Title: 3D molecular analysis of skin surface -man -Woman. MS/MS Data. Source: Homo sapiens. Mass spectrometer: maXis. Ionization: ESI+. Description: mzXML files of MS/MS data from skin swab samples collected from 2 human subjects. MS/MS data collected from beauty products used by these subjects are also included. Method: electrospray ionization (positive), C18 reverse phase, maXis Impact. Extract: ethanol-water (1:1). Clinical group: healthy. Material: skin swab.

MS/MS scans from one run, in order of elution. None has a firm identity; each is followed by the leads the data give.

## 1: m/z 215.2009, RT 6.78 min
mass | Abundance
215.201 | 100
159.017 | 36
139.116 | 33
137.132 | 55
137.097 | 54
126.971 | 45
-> Ion formula probably C13H27O2+. Much of the strong signal is not assigned to this ion.

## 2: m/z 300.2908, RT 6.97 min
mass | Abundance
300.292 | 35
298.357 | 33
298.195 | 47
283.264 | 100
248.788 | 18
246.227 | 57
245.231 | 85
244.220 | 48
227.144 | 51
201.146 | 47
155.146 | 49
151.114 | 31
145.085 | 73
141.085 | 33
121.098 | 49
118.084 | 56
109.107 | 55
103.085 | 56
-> Ion formula probably C18H38NO2+. Much of the strong signal is not assigned to this ion.

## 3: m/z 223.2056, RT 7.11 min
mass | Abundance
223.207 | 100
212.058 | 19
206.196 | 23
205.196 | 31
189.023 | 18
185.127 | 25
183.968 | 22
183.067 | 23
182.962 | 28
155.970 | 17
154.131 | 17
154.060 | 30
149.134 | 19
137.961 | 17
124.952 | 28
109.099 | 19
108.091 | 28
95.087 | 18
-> Ion formula probably C15H27O+. Much of the strong signal is not assigned to this ion.

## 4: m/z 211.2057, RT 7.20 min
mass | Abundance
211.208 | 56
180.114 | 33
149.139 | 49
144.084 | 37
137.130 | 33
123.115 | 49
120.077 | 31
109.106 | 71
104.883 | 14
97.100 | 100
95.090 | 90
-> Ion formula probably C14H27O+. Much of the strong signal is not assigned to this ion.

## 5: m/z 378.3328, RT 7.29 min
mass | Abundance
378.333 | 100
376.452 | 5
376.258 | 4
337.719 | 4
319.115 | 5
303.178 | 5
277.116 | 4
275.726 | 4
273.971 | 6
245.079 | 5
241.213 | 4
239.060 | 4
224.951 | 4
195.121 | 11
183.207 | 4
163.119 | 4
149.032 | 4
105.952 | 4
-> The ion is C22H45NNaO2+. Another ion of the same compound would help confirm this.

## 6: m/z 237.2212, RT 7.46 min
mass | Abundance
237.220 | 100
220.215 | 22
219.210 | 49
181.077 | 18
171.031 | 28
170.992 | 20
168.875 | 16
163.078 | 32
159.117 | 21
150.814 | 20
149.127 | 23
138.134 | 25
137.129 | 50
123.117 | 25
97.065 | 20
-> Ion formula probably C16H29O+. Much of the strong signal is not assigned to this ion.

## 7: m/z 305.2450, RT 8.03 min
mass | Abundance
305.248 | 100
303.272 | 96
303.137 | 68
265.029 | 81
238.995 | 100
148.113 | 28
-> The ion is C18H34NaO2+. Another ion of the same compound would help confirm this.

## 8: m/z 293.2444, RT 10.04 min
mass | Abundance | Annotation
293.242 | 40 | C14H33N2O4+ (precursor)
291.185 | 13 | 
291.158 | 12 | 
291.107 | 6 | 
252.994 | 10 | 
205.189 | 11 | 
162.104 | 5 | 
161.165 | 14 | C8H21N2O+
161.138 | 18 | 
160.163 | 15 | 
160.134 | 100 | C8H18NO2+
156.097 | 13 | 
143.116 | 12 | 
133.082 | 14 | 
124.112 | 12 | C8H14N+
123.119 | 11 | 
98.097 | 17 | C6H12N+
95.048 | 11 | C6H7O+
-> Likely Edetol, CC(O)CN(CCN(CC(C)O)CC(C)O)CC(C)O or a close isomer (C14H32N2O4, [M+H]+).
Ranked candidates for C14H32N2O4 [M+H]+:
  Edetol, CC(O)CN(CCN(CC(C)O)CC(C)O)CC(C)O: 0.47
  OCCCN(CCCO)CCN(CCCO)CCCO: 0.15
  none of these: 0.38

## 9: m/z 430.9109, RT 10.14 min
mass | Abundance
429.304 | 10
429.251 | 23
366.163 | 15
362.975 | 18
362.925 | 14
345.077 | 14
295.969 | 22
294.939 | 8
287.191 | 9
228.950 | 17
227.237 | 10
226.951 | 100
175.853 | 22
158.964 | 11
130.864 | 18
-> Reads as inorganic or metal-containing ion.
